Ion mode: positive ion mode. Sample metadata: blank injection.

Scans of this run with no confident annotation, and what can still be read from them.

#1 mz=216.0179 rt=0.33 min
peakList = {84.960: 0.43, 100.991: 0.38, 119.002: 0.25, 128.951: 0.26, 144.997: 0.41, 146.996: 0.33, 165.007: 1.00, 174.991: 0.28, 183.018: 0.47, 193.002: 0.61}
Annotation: Likely calcium adduct ion: CaC6H10NO5+.

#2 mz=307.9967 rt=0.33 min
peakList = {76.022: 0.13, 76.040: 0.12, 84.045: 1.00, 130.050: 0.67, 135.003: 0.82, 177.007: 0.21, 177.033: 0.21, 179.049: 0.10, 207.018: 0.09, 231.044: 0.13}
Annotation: Not annotated.

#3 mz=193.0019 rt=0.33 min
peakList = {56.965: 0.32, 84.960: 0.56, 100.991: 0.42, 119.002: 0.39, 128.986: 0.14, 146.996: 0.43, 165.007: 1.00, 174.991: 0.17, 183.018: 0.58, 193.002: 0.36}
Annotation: Likely calcium adduct ion: CaC4H9O6+.
